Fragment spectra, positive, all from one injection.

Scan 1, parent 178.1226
>30%: 119.0491 [C8H7O+ (loss of C3H9N)],178.1226 [precursor]
5-30%: 58.0655 [C3H8N+ (loss of C8H8O)],91.0542 [C7H7+ (loss of C4H9NO)],125.0151,128.9508,131.9741,146.9609,149.9848,155.9743
<5%: 55.9348,88.0215,115.9794,172.9518
Assignment: Likely formula C11H15NO ([M+H]+, ion C11H16NO+). This scan alone may not settle the call. (p = 0.91). Eluted at 2.5 min.

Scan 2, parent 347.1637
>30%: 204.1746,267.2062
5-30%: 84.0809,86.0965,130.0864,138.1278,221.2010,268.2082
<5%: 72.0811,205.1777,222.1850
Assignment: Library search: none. Tentative formulas, best first: C15H27N2O5S+ 0.50. Top candidate: [M+H]+ of C15H26N2O5S. If C15H27N2O5S+: assigned ions: 267.2062 C15H27N2O2+, 221.2010 C14H25N2+, 204.1746 C14H22N+, 138.1278 C9H16N+, 130.0864 C6H12NO2+, 86.0965 C5H12N+, 84.0809 C5H10N+. Neutral losses: SO3 to 267.2062. Eluted at 2.4 min.

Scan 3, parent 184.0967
>30%: 84.9598,113.9637,124.0757 [C7H10NO+ (loss of C2H4O2)],184.0968 [precursor]
5-30%: 69.0338 [C4H5O+ (loss of C5H9NO2)],72.9373,102.9702,110.0599 [C6H8NO+ (loss of C3H6O2)],131.9742,138.0913 [C8H12NO+ (loss of CH2O2)],143.9969,159.9692,162.0074,166.0863 [C9H12NO2+ (loss of H2O)]
Assignment: Likely formula C9H13NO3 ([M+H]+, ion C9H14NO3+). This scan alone may not settle the call. (p = 0.85). Eluted at 2.4 min.
Chance of each structure for C9H13NO3 [M+H]+: 6% CC1(C)OC(=O)C2C(=O)NCCC21; 4% O=C(O)CC12CCCN1C(=O)CC2 (in silico); 90% something else

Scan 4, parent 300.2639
>30%: 128.1070 [C7H14NO+ (loss of C9H20N2O)],142.1227 [C8H16NO+ (loss of C8H18N2O)],300.2639 [precursor]
5-30%: 86.0962 [C5H12N+]
<5%: 72.0811 [C4H10N+],156.1381 [C9H18NO+ (loss of C7H16N2O)]
Assignment: Tentative composition C16H34N3O2+. This scan alone may not settle the call. (p = 0.89). Eluted at 2.6 min.

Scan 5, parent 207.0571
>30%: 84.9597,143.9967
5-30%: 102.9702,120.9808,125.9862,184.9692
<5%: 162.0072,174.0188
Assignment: Probably not a sample metabolite as such: calcium adduct ion, CaC6H16N2OCl+. (p = 0.67). Eluted at 2.4 min.

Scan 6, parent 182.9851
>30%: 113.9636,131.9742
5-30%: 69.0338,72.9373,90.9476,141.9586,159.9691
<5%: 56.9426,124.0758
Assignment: Likely inorganic or metal-containing ion. (p = 0.80). Eluted at 2.5 min.

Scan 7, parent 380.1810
>30%: 72.0810 [C4H10N+],86.0965 [C5H12N+]
5-30%: 70.0655 [C4H8N+],84.0445 [C4H6NO+],84.0809 [C5H10N+],110.0714 [C5H8N3+],116.0705 [C5H10NO2+],120.0807 [C8H10N+],129.1015 [C6H13N2O+],166.0860 [C9H12NO2+],169.0976 [C8H13N2O2+],187.1076 [C8H15N2O3+ (loss of C10H11NO3)],215.1031 [C9H15N2O4+ (loss of C9H11NO2)],290.3205
Assignment: [M+H]+ of C18H25N3O6; a weak lead is Val-Asp-Phe, CC(C)C(N)C(=O)NC(CC(=O)O)C(=O)NC(Cc1ccccc1)C(=O)O or something close to it. Likely class: Polypeptides. (p = 0.56). Eluted at 2.5 min.
Chance of each structure for C18H25N3O6 [M+H]+: 56% Val-Asp-Phe, CC(C)C(N)C(=O)NC(CC(=O)O)C(=O)NC(Cc1ccccc1)C(=O)O; 44% something else

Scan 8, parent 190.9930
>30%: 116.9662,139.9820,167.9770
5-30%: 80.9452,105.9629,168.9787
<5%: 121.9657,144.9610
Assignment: Likely inorganic or metal-containing ion. (p = 0.80). Eluted at 2.4 min.

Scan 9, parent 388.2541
>30%: 89.0597 [C4H9O2+],133.0858 [C6H13O3+]
5-30%: 86.0965,177.1122 [C8H17O4+],371.2275 [C16H35O9+ (loss of NH3)]
<5%: 87.0443
Assignment: [M+NH4]+ of C16H34O9, probably Octaethylene glycol, OCCOCCOCCOCCOCCOCCOCCOCCO. (p = 0.90). Eluted at 2.5 min.
Chance of each structure for C16H34O9 [M+NH4]+: 90% Octaethylene glycol, OCCOCCOCCOCCOCCOCCOCCOCCO; 10% something else

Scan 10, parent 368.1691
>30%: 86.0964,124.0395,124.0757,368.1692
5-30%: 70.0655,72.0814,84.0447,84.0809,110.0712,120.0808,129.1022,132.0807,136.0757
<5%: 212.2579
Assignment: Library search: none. Tentative formulas, best first: C18H26NO7+ 0.32. Fragments with one fitting formula: 136.0757 C8H10NO+, 132.0807 C9H10N+, 129.1022 C6H13N2O+, 124.0757 C7H10NO+, 124.0395 C6H6NO2+, 120.0808 C8H10N+, 110.0712 C5H8N3+, 86.0964 C5H12N+, 84.0809 C5H10N+, 84.0447 C4H6NO+, 72.0814 C4H10N+, 70.0655 C4H8N+. Possible markers: 136.0757 (tyrosine immonium), 86.0964 (leucine or isoleucine immonium), 70.0655 (proline immonium). Eluted at 2.5 min.

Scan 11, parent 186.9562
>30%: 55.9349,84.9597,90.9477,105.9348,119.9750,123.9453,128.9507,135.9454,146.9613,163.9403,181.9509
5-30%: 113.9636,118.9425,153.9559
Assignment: Likely inorganic or metal-containing ion. (p = 0.80). Eluted at 2.2 min.

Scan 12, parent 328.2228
>30%: 70.0654 [C4H8N+],136.0757 [C8H10NO+ (loss of C8H20N2O3)],215.1391 [C10H19N2O3+ (loss of C6H11NO)]
5-30%: 72.0811 [C4H10N+],86.0965 [C5H12N+],119.0489 [C8H7O+],120.0808 [C8H10N+],169.1335 [C9H17N2O+ (loss of C7H13NO3)],183.1493 [C10H19N2O+ (loss of C6H11NO3)],197.1283 [C10H17N2O2+ (loss of C6H13NO2)],211.1443 [C11H19N2O2+ (loss of C5H11NO2)],328.2231 [precursor]
<5%: 166.0862,216.1421
Assignment: [M+H]+ of C16H29N3O4; a weak lead is Ile-Pro-Val, CCC(C)C(N)C(=O)N1CCCC1C(=O)NC(C(=O)O)C(C)C or something close to it. (p = 0.52). Eluted at 2.4 min.

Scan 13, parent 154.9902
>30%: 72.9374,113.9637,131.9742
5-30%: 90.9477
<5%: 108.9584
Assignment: Likely inorganic or metal-containing ion. (p = 0.80). Eluted at 2.6 min.

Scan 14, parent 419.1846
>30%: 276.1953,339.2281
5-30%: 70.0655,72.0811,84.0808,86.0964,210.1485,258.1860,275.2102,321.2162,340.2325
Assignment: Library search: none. Tentative formulas, best first: C18H31N2O7S+ 0.46. Neutral losses: SO3 to 339.2281. Fragments with one fitting formula: 86.0964 C5H12N+, 84.0808 C5H10N+, 72.0811 C4H10N+, 70.0655 C4H8N+. Eluted at 2.5 min.

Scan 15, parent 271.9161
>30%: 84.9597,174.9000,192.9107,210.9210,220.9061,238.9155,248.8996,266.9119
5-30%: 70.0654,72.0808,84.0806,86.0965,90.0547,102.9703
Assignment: Likely inorganic or metal-containing ion. (p = 0.80). Eluted at 2.3 min.

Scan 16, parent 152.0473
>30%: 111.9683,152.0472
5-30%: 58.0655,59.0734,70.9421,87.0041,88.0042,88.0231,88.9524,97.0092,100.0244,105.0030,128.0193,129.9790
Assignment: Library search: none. No formula scored well. Fragments with one fitting formula: 58.0655 C3H8N+. Eluted at 2.6 min.

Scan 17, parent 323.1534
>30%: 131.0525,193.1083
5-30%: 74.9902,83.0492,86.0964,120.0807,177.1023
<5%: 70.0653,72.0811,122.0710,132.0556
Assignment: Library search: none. Tentative formulas, best first: C15H23N4O2S+ 0.56. Top candidate: [M+H]+ of C15H22N4O2S. If C15H23N4O2S+: peaks explained: 193.1083 C9H13N4O+, 177.1023 C10H13N2O+, 131.0525 C6H11OS+, 120.0807 C8H10N+, 86.0964 C5H12N+, 83.0492 C5H7O+, 74.9902 C2H3OS+. Eluted at 2.3 min.

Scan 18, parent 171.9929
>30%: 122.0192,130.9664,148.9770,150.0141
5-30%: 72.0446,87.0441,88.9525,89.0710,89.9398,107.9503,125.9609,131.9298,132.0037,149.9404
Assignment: Likely inorganic or metal-containing ion. (p = 0.80). Eluted at 2.3 min.

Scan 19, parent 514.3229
>30%: 70.0654 [C4H8N+],217.1184 [C9H17N2O4+]
5-30%: 72.0809 [C4H10N+],86.0965 [C5H12N+],136.0753 [C8H10NO+],171.1490 [C9H19N2O+],199.1439 [C10H19N2O2+],215.1391 [C10H19N2O3+],218.1208,316.1861 [C14H26N3O5+ (loss of C10H18N2O2)]
Assignment: Likely formula C24H43N5O7 ([M+H]+, ion C24H44N5O7+). Likely class: Polypeptides. This scan alone may not settle the call. (p = 0.89). Eluted at 2.5 min.

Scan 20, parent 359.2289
>30%: 86.0965 [C5H12N+],200.1393 [C9H18N3O2+ (loss of C7H13NO3)]
5-30%: 70.0655 [C4H8N+],84.0809 [C5H10N+],129.1023 [C6H13N2O+],132.1019 [C6H14NO2+],141.1022 [C7H13N2O+],155.1180 [C8H15N2O+],183.1130 [C9H15N2O2+ (loss of C7H16N2O3)],201.1423,228.1342 [C10H18N3O3+ (loss of C6H13NO2)],229.1552 [C11H21N2O3+ (loss of C5H10N2O2)]
<5%: 72.0811 [C4H10N+],104.0528
Assignment: [M+H]+ of C16H30N4O5; a weak lead is Asn-Ile-Leu, CCC(C)C(NC(=O)C(N)CC(N)=O)C(=O)NC(CC(C)C)C(=O)O or something close to it. (p = 0.52). Eluted at 2.5 min.

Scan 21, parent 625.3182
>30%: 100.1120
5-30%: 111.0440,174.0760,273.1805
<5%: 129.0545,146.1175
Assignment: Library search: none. Tentative formulas, best first: C27H49N2O14+ 0.29. Fragments with one fitting formula: 111.0440 C6H7O2+, 100.1120 C6H14N+. Eluted at 2.3 min.

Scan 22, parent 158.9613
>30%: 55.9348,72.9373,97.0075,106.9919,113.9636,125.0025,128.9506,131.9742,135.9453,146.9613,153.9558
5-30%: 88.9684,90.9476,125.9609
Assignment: Likely inorganic or metal-containing ion. (p = 0.80). Eluted at 2.4 min.

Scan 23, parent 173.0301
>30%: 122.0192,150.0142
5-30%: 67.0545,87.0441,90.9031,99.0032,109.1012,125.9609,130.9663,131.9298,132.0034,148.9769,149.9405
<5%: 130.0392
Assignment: Likely inorganic or metal-containing ion. This scan alone may not settle the call. (p = 0.78). Eluted at 2.6 min.

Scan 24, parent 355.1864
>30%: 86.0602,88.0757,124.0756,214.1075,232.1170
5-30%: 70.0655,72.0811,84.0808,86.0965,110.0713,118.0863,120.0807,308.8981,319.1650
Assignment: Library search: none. Tentative formulas, best first: C17H27N2O6+ 0.66. Top candidate: [M+H]+ of C17H26N2O6. If C17H27N2O6+: peaks explained: 319.1650 C17H23N2O4+, 232.1170 C10H18NO5+, 214.1075 C10H16NO4+, 124.0756 C7H10NO+, 120.0807 C8H10N+, 118.0863 C5H12NO2+, 88.0757 C4H10NO+, 86.0965 C5H12N+, 86.0602 C4H8NO+, 84.0808 C5H10N+, 72.0811 C4H10N+, 70.0655 C4H8N+. Eluted at 2.5 min.

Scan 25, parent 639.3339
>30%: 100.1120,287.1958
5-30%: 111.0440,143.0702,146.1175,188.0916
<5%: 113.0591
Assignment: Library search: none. Tentative formulas, best first: C28H51N2O14+ 0.15. Fragments with one fitting formula: 146.1175 C7H16NO2+, 143.0702 C7H11O3+, 111.0440 C6H7O2+, 100.1120 C6H14N+. Eluted at 2.4 min.

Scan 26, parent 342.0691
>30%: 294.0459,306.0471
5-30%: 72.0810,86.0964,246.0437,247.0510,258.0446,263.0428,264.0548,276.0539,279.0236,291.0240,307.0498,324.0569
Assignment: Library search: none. No formula scored well. Neutral losses: 2 H2O to 306.0471. Fragments with one fitting formula: 86.0964 C5H12N+, 72.0810 C4H10N+. Eluted at 2.3 min.

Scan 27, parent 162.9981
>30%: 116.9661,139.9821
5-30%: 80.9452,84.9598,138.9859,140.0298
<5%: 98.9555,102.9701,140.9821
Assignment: Likely inorganic or metal-containing ion. (p = 0.80). Eluted at 2.6 min.

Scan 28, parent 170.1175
>30%: 88.9526,95.0856 [C7H11+ (loss of C2H5NO2)],110.0600 [C6H8NO+ (loss of C3H8O)],138.0913 [C8H12NO+ (loss of CH4O)],140.1069 [C8H14NO+ (loss of CH2O)],170.1174 [precursor]
5-30%: 72.0447 [C3H6NO+ (loss of C6H10O)],85.0648 [C5H9O+ (loss of C4H7NO)],89.0708,97.0077,110.0962 [C7H12N+ (loss of C2H4O2)],127.1115 [C8H15O+ (loss of HNCO)],130.0078,148.0183
Assignment: Tentative composition C9H16NO2+. (p = 0.77). Eluted at 2.5 min.

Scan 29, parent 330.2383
>30%: 72.0810 [C4H10N+],86.0965 [C5H12N+],185.1648 [C10H21N2O+ (loss of C6H11NO3)],213.1594 [C11H21N2O2+ (loss of C5H11NO2)]
5-30%: 70.0655 [C4H8N+],116.0704 [C5H10NO2+],172.1328 [C9H18NO2+ (loss of C7H14N2O2)],217.1542 [C10H21N2O3+ (loss of C6H11NO)]
<5%: 69.0701,84.0444,129.1022 [C6H13N2O+],136.0752,254.1182
Assignment: Likely formula C16H31N3O4 ([M+H]+, ion C16H32N3O4+). (p = 0.98). Eluted at 2.4 min.
Chance of each structure for C16H31N3O4 [M+H]+: 11% Leu-Val-Val, CC(C)CC(N)C(=O)NC(C(=O)NC(C(=O)O)C(C)C)C(C)C; 5% Ile-Val-Val, CCC(C)C(N)C(=O)NC(C(=O)NC(C(=O)O)C(C)C)C(C)C; 5% Val-Ile-Val, CCC(C)C(NC(=O)C(N)C(C)C)C(=O)NC(C(=O)O)C(C)C; 3% Val-Leu-Val, CC(C)CC(NC(=O)C(N)C(C)C)C(=O)NC(C(=O)O)C(C)C; 76% something else

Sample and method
Species: Mus musculus
Mass spectrometer: Q Exactive
Study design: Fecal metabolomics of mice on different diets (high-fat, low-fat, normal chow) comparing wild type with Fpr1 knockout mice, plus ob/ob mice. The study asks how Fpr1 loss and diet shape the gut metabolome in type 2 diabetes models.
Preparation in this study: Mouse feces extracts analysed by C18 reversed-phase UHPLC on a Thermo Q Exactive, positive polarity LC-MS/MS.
Material: feces
Medium: high-fat diet
Genotype: Fpr1 knockout
Data set: SEED - Fpr1
Tags: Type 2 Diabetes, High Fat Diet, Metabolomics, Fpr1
